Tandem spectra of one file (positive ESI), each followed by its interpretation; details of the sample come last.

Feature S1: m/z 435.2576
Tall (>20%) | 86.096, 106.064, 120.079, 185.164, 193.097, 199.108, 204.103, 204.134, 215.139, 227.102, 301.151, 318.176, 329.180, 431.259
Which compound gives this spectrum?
Low-mass fragments fit 106.064 C7H8N+, 86.096 C5H12N+. No formula scored well. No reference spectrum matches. Observed at 116 s.

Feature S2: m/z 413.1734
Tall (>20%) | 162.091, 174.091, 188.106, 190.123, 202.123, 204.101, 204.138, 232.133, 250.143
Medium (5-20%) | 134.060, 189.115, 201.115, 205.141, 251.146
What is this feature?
Best ion formula, uncertain: C19H29N2O6S+. A better scan would help confirm this. (p = 0.78). Observed at 118 s.
Fragment ions: 134.060 C8H8NO+; 162.091 C10H12NO+; 174.091 C11H12NO+; 188.106 C12H14NO+; 189.115 C12H15NO+•; 190.123 C12H16NO+; 201.115 C13H15NO+•; 202.123 C13H16NO+; 204.101 C12H14NO2+; 204.138 C13H18NO+; 232.133 C14H18NO2+; 250.143 C14H20NO3+

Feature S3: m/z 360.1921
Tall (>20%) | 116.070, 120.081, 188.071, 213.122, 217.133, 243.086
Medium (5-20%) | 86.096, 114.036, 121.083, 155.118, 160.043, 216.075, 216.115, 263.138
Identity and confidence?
Best ion formula, uncertain: C19H26N3O4+. (p = 0.56). Observed at 117 s.
Candidates for C19H25N3O4 [M+H]+, with the chance of each: Phe-Pro-Pro, NC(Cc1ccccc1)C(=O)N1CCCC1C(=O)N1CCCC1C(=O)O 0.39; other 0.61
Fragment ions: 86.096 C5H12N+; 116.070 C5H10NO2+; 120.081 C8H10N+; 155.118 C8H15N2O+; 188.071 C11H10NO2+; 213.122 C10H17N2O3+; 216.075 C11H10N3O2+; 216.115 C14H16O2+•; 217.133 C13H17N2O+; 263.138 C14H19N2O3+

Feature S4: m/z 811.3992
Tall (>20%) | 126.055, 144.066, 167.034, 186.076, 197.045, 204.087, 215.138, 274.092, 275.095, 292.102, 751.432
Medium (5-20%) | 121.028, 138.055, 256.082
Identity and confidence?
Low-mass fragments fit 138.055 C7H8NO2+, 126.055 C6H8NO2+. No formula scored well. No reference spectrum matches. Observed at 114 s.

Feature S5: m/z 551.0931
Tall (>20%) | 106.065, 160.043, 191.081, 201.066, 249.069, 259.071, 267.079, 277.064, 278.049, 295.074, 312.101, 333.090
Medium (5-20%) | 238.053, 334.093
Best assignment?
Low-mass fragments fit 106.065 C7H8N+. No formula scored well. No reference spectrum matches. Observed at 111 s.

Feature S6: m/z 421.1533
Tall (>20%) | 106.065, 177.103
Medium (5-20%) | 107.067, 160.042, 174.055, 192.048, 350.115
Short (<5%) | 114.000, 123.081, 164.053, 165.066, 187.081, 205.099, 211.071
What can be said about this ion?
Tentatively CC(N)C(=O)NC(C(=O)NC1C(=O)N2C1SC(C)(C)C2C(=O)O)c1ccccc1 or a related isomer (C19H24N4O5S, [M+H]+). (p = 0.63). Observed at 118 s.
Candidates for C19H24N4O5S [M+H]+, with the chance of each: CC(N)C(=O)NC(C(=O)NC1C(=O)N2C1SC(C)(C)C2C(=O)O)c1ccccc1 0.63; other 0.37
Fragment ions: 106.065 C7H8N+; 114.000 C4H4NOS+; 123.081 C8H11O+; 160.042 C6H10NO2S+; 164.053 C9H10NS+; 174.055 C10H8NO2+; 177.103 C10H13N2O+; 350.115 C16H20N3O4S+

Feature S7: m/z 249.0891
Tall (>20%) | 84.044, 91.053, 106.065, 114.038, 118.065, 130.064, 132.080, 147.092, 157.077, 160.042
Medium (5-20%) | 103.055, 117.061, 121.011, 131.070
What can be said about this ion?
Low-mass fragments fit 132.080 C9H10N+, 118.065 C8H8N+, 106.065 C7H8N+, 84.044 C4H6NO+. No formula scored well. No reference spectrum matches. Observed at 109 s.

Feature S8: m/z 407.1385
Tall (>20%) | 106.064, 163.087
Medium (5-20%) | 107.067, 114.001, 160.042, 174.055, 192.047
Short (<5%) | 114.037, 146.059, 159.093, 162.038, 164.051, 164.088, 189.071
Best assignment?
Tentatively CNC(=O)NC(C(=O)NC1C(=O)N2C1SC(C)(C)C2C(=O)O)c1ccccc1 or a related isomer (C18H22N4O5S, [M+H]+). (p = 0.52). Observed at 116 s.
Candidates for C18H22N4O5S [M+H]+, with the chance of each: CC1(C)SC2C(NC(=O)C(NC(=O)CN)c3ccccc3)C(=O)N2C1C(=O)O 0.30; CNC(=O)NC(C(=O)NC1C(=O)N2C1SC(C)(C)C2C(=O)O)c1ccccc1 0.11; other 0.59
Fragment ions: 106.064 C7H8N+; 114.001 C4H4NOS+; 146.059 C9H8NO+; 160.042 C6H10NO2S+; 163.087 C9H11N2O+; 164.051 C9H10NS+; 174.055 C10H8NO2+; 192.047 C10H10NOS+

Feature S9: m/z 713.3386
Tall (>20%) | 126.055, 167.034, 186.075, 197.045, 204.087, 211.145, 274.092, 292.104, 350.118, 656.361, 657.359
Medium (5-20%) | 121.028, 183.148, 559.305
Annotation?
Low-mass fragments fit 126.055 C6H8NO2+. No formula scored well. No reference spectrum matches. Observed at 108 s.

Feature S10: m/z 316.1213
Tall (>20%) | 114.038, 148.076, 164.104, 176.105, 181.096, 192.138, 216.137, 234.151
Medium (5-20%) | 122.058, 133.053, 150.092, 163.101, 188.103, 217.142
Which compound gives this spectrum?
Low-mass fragments fit 150.092 C9H12NO+. No formula scored well. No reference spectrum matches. Observed at 115 s.

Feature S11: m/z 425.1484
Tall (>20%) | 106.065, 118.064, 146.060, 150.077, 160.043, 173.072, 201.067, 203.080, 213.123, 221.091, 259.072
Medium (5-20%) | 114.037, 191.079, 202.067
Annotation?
Ion C18H25N4O6S+, likely [M+H]+ of C18H24N4O6S; structure open. (p = 0.84). Observed at 109 s.
Candidates for C18H24N4O6S [M+H]+, with the chance of each: CC1(C)SC(C(NC(=O)C(N)c2ccccc2)C(=O)NCC(=O)O)NC1C(=O)O (in silico) 0.20; other 0.80
Fragment ions: 106.065 C7H8N+; 114.037 C5H8NS+; 118.064 C8H8N+; 146.060 C9H8NO+; 160.043 C6H10NO2S+; 213.123 C10H17N2O3+; 221.091 C11H13N2O3+; 259.072 C16H9N3O+•

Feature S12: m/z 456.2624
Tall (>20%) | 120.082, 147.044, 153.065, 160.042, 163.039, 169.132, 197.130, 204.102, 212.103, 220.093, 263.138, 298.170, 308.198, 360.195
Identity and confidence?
No formula scored well. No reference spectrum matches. Observed at 120 s.

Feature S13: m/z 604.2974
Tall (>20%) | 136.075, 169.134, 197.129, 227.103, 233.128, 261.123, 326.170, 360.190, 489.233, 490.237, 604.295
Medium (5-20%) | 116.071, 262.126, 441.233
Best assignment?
Likely beta-casochemotide-1, CC(C)C(NC(=O)C1CCCN1C(=O)C(N)Cc1ccc(O)cc1)C(=O)NC(CCC(=O)O)C(=O)N1CCCC1C(=O)O or a close isomer (C29H41N5O9, [M+H]+). (p = 0.74). Observed at 111 s.
Candidates for C29H41N5O9 [M+H]+, with the chance of each: beta-casochemotide-1, CC(C)C(NC(=O)C1CCCN1C(=O)C(N)Cc1ccc(O)cc1)C(=O)NC(CCC(=O)O)C(=O)N1CCCC1C(=O)O 0.74; other 0.26
Fragment ions: 116.071 C5H10NO2+; 136.075 C8H10NO+; 169.134 C9H17N2O+; 197.129 C10H17N2O2+; 227.103 C10H15N2O4+; 233.128 C13H17N2O2+; 261.123 C14H17N2O3+; 326.170 C15H24N3O5+; 360.190 C19H26N3O4+; 441.233 C20H33N4O7+; 489.233 C24H33N4O7+; 604.295 precursor

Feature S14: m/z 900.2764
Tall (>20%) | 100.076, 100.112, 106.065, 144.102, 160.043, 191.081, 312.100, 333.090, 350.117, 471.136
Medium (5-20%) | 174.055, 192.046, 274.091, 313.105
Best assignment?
Low-mass fragments fit 144.102 C7H14NO2+, 106.065 C7H8N+, 100.112 C6H14N+, 100.076 C5H10NO+. No formula scored well. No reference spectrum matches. Observed at 110 s.

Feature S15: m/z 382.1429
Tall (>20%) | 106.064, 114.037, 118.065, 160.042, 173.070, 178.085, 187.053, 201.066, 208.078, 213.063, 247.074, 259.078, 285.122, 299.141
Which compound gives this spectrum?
Ion C17H24N3O5S+, likely [M+H]+ of C17H23N3O5S; structure open. Likely class: Carboxylic acids and derivatives. A better scan would help confirm this. (p = 0.80). Observed at 119 s.
Fragment ions: 114.037 C5H8NS+; 118.065 C8H8N+; 160.042 C6H10NO2S+; 173.070 C10H9N2O+; 178.085 C10H12NO2+; 201.066 C11H9N2O2+; 208.078 C11H14NOS+; 213.063 C9H11NO5+•; 247.074 C9H15N2O4S+; 259.078 C15H15O2S+; 285.122 C16H17N2O3+; 299.141 C14H23N2O3S+

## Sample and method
Organism: Mus musculus
Acquired on: impact
Sample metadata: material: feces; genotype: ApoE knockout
Project: ApoE-Knockout Mice Hypoxia Antibiotics
Keywords: Fecal, Mouse, Hypoxia
